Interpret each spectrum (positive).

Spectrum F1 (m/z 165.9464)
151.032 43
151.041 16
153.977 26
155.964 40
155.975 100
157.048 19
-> Likely inorganic or metal-containing ion. This scan alone may not settle the call. Retention 138 s.

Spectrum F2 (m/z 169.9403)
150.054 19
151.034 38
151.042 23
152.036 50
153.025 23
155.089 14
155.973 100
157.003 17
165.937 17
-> Likely inorganic or metal-containing ion. This scan alone may not settle the call. Retention 139 s.

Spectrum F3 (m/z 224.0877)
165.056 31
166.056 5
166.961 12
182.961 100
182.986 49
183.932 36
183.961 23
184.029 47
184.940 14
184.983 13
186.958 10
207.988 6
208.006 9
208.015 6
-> Likely inorganic or metal-containing ion. Retention 140 s.

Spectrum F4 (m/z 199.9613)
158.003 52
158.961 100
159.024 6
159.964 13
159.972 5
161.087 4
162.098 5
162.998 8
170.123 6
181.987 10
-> Likely inorganic or metal-containing ion. Retention 140 s.

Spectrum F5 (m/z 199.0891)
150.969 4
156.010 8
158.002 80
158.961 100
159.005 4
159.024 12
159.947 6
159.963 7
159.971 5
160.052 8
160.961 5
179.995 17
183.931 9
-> Reads as iron adduct ion (FeC8H19N2+). Retention 140 s.

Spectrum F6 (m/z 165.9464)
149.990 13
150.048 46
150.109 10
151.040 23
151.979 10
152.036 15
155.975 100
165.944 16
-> Likely inorganic or metal-containing ion. This scan alone may not settle the call. Retention 140 s.

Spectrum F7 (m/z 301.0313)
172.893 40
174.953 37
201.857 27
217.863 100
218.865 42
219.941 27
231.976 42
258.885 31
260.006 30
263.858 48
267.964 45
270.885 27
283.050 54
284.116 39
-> Likely inorganic or metal-containing ion. Retention 140 s.

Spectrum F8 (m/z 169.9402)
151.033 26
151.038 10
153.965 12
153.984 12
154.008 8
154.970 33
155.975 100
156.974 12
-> Likely inorganic or metal-containing ion. Retention 141 s.

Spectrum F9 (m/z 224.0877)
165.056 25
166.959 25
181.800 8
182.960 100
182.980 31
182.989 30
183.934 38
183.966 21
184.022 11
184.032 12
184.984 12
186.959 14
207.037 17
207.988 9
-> Likely inorganic or metal-containing ion. Retention 142 s.

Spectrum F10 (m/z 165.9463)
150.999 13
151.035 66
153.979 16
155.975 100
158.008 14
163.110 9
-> Likely inorganic or metal-containing ion. This scan alone may not settle the call. Retention 142 s.

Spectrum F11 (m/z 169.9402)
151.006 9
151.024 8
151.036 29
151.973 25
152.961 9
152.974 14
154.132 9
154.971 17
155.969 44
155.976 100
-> Likely inorganic or metal-containing ion. Retention 143 s.

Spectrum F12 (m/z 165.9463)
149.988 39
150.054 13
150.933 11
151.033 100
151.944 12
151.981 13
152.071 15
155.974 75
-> Likely inorganic or metal-containing ion. This scan alone may not settle the call. Retention 144 s.

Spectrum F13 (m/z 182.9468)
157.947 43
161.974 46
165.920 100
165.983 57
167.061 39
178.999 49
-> Likely inorganic or metal-containing ion. Retention 145 s.

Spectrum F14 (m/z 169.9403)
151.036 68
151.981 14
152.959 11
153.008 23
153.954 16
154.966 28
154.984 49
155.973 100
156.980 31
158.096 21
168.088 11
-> Likely inorganic or metal-containing ion. Retention 145 s.

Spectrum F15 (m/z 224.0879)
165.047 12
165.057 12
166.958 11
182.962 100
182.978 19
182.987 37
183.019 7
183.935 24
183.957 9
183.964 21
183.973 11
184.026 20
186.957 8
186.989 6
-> Likely inorganic or metal-containing ion. This scan alone may not settle the call. Retention 146 s.

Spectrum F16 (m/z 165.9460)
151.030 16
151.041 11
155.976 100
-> Likely inorganic or metal-containing ion. This scan alone may not settle the call. Retention 146 s.

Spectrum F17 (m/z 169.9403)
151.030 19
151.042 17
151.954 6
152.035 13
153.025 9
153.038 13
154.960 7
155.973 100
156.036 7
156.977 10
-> Likely inorganic or metal-containing ion. This scan alone may not settle the call. Retention 147 s.

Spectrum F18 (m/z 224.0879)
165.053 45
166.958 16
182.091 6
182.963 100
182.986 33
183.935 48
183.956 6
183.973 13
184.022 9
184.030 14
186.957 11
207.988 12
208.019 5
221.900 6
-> Likely inorganic or metal-containing ion. Retention 148 s.

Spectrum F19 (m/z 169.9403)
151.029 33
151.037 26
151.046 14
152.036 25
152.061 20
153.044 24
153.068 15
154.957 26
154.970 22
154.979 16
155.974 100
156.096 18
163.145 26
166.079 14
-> Likely inorganic or metal-containing ion. This scan alone may not settle the call. Retention 150 s.

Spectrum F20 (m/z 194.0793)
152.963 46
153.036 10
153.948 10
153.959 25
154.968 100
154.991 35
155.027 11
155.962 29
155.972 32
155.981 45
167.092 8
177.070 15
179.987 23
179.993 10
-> Likely inorganic or metal-containing ion. Retention 150 s.

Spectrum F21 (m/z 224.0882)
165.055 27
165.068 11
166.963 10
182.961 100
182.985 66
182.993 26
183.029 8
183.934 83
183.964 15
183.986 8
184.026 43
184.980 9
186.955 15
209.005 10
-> Likely inorganic or metal-containing ion. Retention 150 s.

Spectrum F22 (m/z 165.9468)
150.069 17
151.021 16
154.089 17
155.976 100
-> Likely inorganic or metal-containing ion. This scan alone may not settle the call. Retention 151 s.

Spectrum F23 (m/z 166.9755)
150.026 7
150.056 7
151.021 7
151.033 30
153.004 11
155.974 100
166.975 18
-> Likely inorganic or metal-containing ion. This scan alone may not settle the call. Retention 151 s.

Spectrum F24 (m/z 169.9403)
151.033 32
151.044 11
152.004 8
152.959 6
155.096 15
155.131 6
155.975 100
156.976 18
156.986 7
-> Likely inorganic or metal-containing ion. This scan alone may not settle the call. Retention 152 s.

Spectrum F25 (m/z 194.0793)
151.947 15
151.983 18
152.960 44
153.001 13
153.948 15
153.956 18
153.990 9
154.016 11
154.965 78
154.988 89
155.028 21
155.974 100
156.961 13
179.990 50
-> Likely inorganic or metal-containing ion. Retention 152 s.

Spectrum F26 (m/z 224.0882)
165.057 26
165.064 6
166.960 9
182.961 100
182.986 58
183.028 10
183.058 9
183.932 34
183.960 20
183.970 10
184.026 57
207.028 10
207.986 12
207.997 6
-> Likely inorganic or metal-containing ion. Retention 152 s.

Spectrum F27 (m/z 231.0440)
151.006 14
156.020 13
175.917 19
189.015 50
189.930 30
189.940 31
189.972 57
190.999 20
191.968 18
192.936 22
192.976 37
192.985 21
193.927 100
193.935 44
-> Likely inorganic or metal-containing ion. Retention 153 s.

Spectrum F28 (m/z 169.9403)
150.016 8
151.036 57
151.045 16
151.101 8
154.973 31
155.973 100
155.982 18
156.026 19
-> Likely inorganic or metal-containing ion. This scan alone may not settle the call. Retention 154 s.

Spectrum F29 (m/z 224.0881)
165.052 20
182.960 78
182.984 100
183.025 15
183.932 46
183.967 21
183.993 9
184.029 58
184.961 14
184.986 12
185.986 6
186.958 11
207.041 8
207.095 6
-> Likely inorganic or metal-containing ion. Retention 154 s.

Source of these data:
Method: UPLC-QTOF DDA MS/MS, 1 uL injection
Run type: blank
Dataset: Zostera 171106 CDWpeak 150-1200mz
Keywords: seagrass
MassIVE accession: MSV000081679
